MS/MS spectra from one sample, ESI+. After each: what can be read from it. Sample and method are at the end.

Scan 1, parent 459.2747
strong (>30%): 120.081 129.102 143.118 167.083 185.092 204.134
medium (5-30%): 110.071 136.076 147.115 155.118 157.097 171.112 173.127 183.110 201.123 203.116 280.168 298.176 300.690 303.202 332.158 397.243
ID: By mass alone: 136.076 C8H10NO+, 120.081 C8H10N+. Often a marker: 136.076 (tyrosine immonium), 120.081 (phenylalanine immonium); isomers are possible. RT 248 s.

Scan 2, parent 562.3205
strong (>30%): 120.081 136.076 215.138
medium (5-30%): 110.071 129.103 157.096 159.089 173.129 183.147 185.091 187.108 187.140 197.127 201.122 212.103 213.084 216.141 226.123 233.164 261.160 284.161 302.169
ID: By mass alone: 120.081 C8H10N+. Often a marker: 120.081 (phenylalanine immonium); isomers are possible. RT 249 s.

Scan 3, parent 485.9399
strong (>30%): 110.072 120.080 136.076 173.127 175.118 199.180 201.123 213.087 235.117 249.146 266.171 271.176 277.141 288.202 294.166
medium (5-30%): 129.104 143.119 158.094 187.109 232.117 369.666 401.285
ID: By mass alone: 120.080 C8H10N+. Often a marker: 120.080 (phenylalanine immonium); isomers are possible. RT 253 s.

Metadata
Source: Mus musculus
Acquired on: maXis
Preparation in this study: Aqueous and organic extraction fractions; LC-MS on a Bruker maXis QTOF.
Sample metadata: extract: aqueous
Data set: Mouse dataset
